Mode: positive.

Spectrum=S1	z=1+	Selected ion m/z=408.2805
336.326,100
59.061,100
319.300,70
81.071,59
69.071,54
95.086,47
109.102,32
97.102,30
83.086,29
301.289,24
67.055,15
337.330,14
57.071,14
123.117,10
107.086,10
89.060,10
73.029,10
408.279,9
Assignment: Small ions: 123.117 C9H15+, 109.102 C8H13+, 107.086 C8H11+, 97.102 C7H13+, 95.086 C7H11+, 89.060 C4H9O2+, 83.086 C6H11+, 81.071 C6H9+, 73.029 C3H5O2+, 69.071 C5H9+, 67.055 C5H7+, 59.061 C2H7N2+, 57.071 C4H9+. Formula: undetermined. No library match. RT 7.3 min.

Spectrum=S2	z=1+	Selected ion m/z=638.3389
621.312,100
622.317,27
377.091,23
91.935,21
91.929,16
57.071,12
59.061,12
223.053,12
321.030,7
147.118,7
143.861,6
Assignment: Tentative composition C33H54NO7P2+. This scan alone may not settle the call. Estimated probability 0.67. RT 7.3 min.
Candidates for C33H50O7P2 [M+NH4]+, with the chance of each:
CC(C)(C)c1ccc(OP2OCC3(CO2)COP(=O)(Oc2ccc(C(C)(C)C)cc2C(C)(C)C)OC3)c(C(C)(C)C)c1 0.32
something else 0.68
Peaks:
57.071: C4H9+
147.118: C11H15+
223.053: C11H12O3P+
321.030: C11H15O7P2+
377.091: C15H23O7P2+
621.312: C33H51O7P2+ loss of NH3

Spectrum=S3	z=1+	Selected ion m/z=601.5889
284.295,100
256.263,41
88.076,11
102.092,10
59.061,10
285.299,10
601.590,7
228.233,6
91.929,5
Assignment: Candidate ion formulas, none certain: C36H77N2O4+, score 0.69. If C36H77N2O4+: assigned ions: 284.295 C18H38NO+, 256.263 C16H34NO+, 228.233 C14H30NO+, 102.092 C5H12NO+, 88.076 C4H10NO+, 59.061 C2H7N2+. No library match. RT 7.4 min.

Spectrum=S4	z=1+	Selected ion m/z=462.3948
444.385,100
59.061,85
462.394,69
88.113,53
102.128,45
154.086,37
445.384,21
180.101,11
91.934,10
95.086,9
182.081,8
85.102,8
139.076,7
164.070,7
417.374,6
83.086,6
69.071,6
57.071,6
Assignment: Ion formula C29H52NO3+; adduct and structure open. This scan alone may not settle the call. Estimated probability 0.93. RT 7.4 min.
Peaks:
57.071: C4H9+
69.071: C5H9+
83.086: C6H11+
85.102: C6H13+
88.113: C5H14N+
95.086: C7H11+
102.128: C6H16N+
139.076: C8H11O2+
154.086: C8H12NO2+
164.070: C9H10NO2+
180.101: C10H14NO2+
182.081: C9H12NO3+
417.374: C28H49O2+ loss of CH3NO
444.385: C29H50NO2+ loss of H2O
462.394: C29H52NO3+ precursor

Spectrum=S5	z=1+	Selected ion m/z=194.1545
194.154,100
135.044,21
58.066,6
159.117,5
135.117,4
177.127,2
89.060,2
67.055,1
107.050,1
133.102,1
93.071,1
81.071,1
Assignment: Likely formula C12H19NO ([M+H]+, ion C12H20NO+). RT 7.4 min.

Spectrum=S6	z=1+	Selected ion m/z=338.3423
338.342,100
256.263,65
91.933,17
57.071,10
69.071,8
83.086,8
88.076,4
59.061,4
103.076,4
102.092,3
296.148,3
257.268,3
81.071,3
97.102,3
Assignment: Likely formula C22H43NO ([M+H]+, ion C22H44NO+). Estimated probability 0.74. RT 7.4 min.
Candidates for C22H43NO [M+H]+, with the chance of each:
N-cyclohexylhexadecanamide, CCCCCCCCCCCCCCCC(=O)NC1CCCCC1 0.37
something else 0.63
Peaks:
57.071: C4H9+
69.071: C5H9+
81.071: C6H9+
83.086: C6H11+
88.076: C4H10NO+
97.102: C7H13+
102.092: C5H12NO+
256.263: C16H34NO+ loss of C6H10
338.342: C22H44NO+ precursor

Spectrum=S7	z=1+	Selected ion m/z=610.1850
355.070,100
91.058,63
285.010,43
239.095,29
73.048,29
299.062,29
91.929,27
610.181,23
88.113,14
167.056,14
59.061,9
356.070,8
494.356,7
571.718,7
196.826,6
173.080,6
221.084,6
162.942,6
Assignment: Likely siloxane background ion. Estimated probability 0.95. RT 7.4 min.

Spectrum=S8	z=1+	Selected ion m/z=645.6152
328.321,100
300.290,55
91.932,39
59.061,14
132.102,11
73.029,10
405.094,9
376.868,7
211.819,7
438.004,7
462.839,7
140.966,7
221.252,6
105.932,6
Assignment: Small ions: 73.029 C3H5O2+, 59.061 C2H7N2+. Formula: undetermined. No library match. RT 7.4 min.

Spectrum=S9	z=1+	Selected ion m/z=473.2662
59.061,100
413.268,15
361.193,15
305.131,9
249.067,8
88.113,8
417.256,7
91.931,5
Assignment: Small ions: 88.113 C5H14N+, 59.061 C2H7N2+. Formula: undetermined. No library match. RT 7.4 min.

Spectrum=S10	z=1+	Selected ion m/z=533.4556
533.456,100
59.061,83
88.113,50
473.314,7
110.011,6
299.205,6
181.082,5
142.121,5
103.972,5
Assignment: Ion formula C32H62NaO4+; adduct and structure open. This ion alone may not settle the call. Some main peaks are unassigned, so the spectrum may be mixed. RT 7.4 min.

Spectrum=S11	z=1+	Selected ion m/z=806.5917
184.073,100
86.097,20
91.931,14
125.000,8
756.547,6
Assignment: A weak lead: PC 35:1;O2, C43H84NO10P, [M+H]+. Estimated probability 0.57. RT 7.5 min.
Peaks:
86.097: C5H12N+
125.000: C2H6O4P+
184.073: C5H15NO4P+

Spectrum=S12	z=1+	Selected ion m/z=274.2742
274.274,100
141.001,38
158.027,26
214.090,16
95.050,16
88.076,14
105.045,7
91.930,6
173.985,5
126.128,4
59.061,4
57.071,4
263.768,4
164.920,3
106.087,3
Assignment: Ion formula C16H36NO2+; adduct and structure open. RT 7.5 min.

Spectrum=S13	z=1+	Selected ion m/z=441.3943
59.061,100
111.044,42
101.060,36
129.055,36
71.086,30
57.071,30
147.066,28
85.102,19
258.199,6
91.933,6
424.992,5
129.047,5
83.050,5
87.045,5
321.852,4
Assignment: Likely formula C27H52O4 ([M+H]+, ion C27H53O4+). Estimated probability 0.89. RT 7.5 min.
Candidates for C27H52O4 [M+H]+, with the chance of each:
CCCCCCCCCCCCCOC(=O)CCCCC(=O)OCCCCCCCC (in silico) 0.14
something else 0.86
Peaks:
57.071: C4H9+
71.086: C5H11+
83.050: C5H7O+
85.102: C6H13+
87.045: C4H7O2+
101.060: C5H9O2+
111.044: C6H7O2+
129.055: C6H9O3+
147.066: C6H11O4+

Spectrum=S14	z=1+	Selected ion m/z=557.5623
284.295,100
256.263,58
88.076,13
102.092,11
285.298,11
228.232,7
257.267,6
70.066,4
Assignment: Candidate ion formulas, none certain: C34H73N2O3+, score 0.66. Top candidate: [M+H]+ of C34H72N2O3. If C34H73N2O3+: fragments: 284.295 C18H38NO+, 256.263 C16H34NO+, 228.232 C14H30NO+, 102.092 C5H12NO+, 88.076 C4H10NO+, 70.066 C4H8N+. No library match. RT 7.6 min.

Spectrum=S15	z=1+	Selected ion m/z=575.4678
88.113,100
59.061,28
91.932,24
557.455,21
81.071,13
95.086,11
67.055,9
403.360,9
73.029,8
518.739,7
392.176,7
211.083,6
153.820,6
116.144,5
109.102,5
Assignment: Tentative composition C36H63O5+. This spectrum alone may not be enough to confirm it. Some main peaks are unassigned, so the spectrum may be mixed. RT 7.6 min.

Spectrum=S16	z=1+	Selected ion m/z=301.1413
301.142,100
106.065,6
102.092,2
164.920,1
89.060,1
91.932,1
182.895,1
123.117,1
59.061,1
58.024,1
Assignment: Small ions: 123.117 C9H15+, 106.065 C7H8N+, 89.060 C4H9O2+, 59.061 C2H7N2+. Commonly read as 89.060 (polyethylene glycol unit), though other structures fit. Formula: undetermined. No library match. RT 7.6 min.

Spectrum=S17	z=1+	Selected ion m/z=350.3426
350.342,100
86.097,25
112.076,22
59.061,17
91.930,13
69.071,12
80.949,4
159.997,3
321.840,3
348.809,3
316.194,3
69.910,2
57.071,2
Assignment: Likely formula C23H43NO ([M+H]+, ion C23H44NO+). Estimated probability 0.85. RT 7.6 min.
Peaks:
57.071: C4H9+
69.071: C5H9+
86.097: C5H12N+
112.076: C6H10NO+
350.342: C23H44NO+ precursor

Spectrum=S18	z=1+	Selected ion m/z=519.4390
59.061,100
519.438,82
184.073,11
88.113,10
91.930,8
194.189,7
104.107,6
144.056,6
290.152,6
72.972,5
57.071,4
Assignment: Ion formula C31H60NaO4+; adduct and structure open. This ion alone may not settle the call. Some main peaks are unassigned, so the spectrum may be mixed. RT 7.6 min.

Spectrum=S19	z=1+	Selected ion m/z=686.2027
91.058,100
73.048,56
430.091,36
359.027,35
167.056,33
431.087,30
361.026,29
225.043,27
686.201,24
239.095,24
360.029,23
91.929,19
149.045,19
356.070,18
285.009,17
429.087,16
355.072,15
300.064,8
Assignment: Likely siloxane background ion. Estimated probability 0.95. RT 7.6 min.

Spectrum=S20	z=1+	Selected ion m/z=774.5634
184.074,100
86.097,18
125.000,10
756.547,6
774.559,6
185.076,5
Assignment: Likely formula C42H80NO9P ([M+H]+, ion C42H81NO9P+). Estimated probability 0.85. RT 7.6 min.
Peaks:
86.097: C5H12N+
125.000: C2H6O4P+
184.074: C5H15NO4P+
774.559: C42H81NO9P+ precursor

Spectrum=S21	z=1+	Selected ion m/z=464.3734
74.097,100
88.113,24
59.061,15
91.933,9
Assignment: Tentative composition C28H50NO4+. This scan alone may not settle the call. Estimated probability 0.82. RT 7.7 min.
Peaks:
74.097: C4H12N+
88.113: C5H14N+

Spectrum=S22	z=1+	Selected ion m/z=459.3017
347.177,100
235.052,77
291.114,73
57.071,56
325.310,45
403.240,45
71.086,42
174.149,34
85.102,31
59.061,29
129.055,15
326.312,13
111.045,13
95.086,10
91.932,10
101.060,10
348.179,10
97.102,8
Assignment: Likely formula C30H38N2O2 ([M+H]+, ion C30H39N2O2+). This scan alone may not settle the call. Estimated probability 0.73. RT 7.7 min.
Candidates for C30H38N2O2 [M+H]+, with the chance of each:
Elacestrant, CCNCCc1ccc(CN(CC)c2cc(OC)ccc2C2CCc3cc(O)ccc3C2)cc1 0.26
something else 0.74
Peaks:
57.071: C4H9+
59.061: C2H7N2+
71.086: C5H11+
85.102: C6H13+
95.086: C7H11+
97.102: C7H13+
101.060: C5H9O2+
111.045: C6H7O2+
174.149: C9H20NO2+
291.114: C18H15N2O2+ loss of C12H24
347.177: C22H23N2O2+ loss of C8H16
403.240: C26H31N2O2+ loss of C4H8

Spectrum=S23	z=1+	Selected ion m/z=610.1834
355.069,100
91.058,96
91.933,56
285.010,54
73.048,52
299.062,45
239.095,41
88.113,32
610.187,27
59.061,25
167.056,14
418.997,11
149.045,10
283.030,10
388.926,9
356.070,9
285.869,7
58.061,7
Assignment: Likely siloxane background ion. Estimated probability 0.95. RT 7.7 min.

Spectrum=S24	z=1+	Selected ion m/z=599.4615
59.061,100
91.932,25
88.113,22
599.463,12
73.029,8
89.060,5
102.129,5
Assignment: Small ions: 88.113 C5H14N+, 73.029 C3H5O2+, 59.061 C2H7N2+. Candidate ion formulas, none certain: C33H63N2O7+, score 0.21. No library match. RT 7.7 min.

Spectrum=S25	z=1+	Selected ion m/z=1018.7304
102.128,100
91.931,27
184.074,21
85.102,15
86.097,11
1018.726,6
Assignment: Small ions: 102.128 C6H16N+, 86.097 C5H12N+, 85.102 C6H13+. Formula: undetermined. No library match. RT 7.8 min.

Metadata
Organism or sample type: Homo sapiens
Instrument: Q-Exactive
Preparation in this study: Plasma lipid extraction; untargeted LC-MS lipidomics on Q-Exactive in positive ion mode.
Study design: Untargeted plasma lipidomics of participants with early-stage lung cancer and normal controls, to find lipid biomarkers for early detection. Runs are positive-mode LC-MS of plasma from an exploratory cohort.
Clinical group: early-stage lung cancer
Method: positive mode LC-MS, Q-Exactive
Material: plasma
Data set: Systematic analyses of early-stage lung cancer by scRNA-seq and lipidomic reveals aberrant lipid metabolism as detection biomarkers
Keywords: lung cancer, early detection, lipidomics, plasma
